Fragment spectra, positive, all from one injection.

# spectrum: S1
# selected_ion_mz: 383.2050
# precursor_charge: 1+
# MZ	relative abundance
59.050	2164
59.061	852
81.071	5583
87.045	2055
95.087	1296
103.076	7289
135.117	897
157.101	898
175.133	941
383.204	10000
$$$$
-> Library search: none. No confident formula. Fragments with one fitting formula: 95.087 C7H11+, 87.045 C4H7O2+, 81.071 C6H9+, 59.061 C2H7N2+, 59.050 C3H7O+. Retention time: 0.3 min.

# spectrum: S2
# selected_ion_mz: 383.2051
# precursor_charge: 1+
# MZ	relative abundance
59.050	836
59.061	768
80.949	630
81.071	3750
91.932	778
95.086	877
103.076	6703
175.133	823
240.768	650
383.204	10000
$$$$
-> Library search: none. Ranked ion formulas (unconfirmed): C20H31O7+ 0.23. Fragments with one fitting formula: 95.086 C7H11+, 81.071 C6H9+, 59.061 C2H7N2+, 59.050 C3H7O+. Retention time: 1.3 min.

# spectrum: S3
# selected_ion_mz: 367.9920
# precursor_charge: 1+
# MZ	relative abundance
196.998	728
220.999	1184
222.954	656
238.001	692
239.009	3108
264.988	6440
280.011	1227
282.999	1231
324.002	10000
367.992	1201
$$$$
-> Likely iron adduct ion: FeC9H14NO11+. Estimated probability 0.80. Retention time: 1.5 min.

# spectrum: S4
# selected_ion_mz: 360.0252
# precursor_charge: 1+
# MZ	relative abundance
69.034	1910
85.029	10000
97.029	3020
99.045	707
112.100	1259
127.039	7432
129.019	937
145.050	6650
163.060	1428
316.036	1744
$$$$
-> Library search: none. No confident formula. Losses from the precursor: CO2 to 316.036. Fragments with one fitting formula: 85.029 C4H5O2+. Retention time: 1.6 min.

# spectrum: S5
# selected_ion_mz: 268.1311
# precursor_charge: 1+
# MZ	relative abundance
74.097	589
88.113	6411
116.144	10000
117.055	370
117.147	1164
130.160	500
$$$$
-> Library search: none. Ranked ion formulas (unconfirmed): C10H23NO5P+ 0.38. Fragments with one fitting formula: 116.144 C7H18N+, 88.113 C5H14N+, 74.097 C4H12N+. Retention time: 1.7 min.

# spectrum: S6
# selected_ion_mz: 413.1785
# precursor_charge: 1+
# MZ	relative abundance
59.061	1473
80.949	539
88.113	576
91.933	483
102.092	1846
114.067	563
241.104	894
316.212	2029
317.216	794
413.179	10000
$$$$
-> Ion formula C18H30NaO9+; adduct and structure open. This ion alone may not settle the call. Retention time: 1.7 min.

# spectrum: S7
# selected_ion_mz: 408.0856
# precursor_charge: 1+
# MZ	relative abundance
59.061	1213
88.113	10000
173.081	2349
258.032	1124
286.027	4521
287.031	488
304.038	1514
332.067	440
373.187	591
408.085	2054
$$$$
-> C19H19ClNO7+; most likely C19H18ClNO7 as [M+H]+. No structure assigned. Retention time: 1.7 min.

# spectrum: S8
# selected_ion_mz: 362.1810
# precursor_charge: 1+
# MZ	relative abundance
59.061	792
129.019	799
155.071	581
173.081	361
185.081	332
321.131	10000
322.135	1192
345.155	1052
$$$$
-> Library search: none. No confident formula. Losses from the precursor: NH3 to 345.155. Fragments with one fitting formula: 59.061 C2H7N2+. Retention time: 1.9 min.

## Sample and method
Organism or sample type: Homo sapiens
Instrument: Q-Exactive
Preparation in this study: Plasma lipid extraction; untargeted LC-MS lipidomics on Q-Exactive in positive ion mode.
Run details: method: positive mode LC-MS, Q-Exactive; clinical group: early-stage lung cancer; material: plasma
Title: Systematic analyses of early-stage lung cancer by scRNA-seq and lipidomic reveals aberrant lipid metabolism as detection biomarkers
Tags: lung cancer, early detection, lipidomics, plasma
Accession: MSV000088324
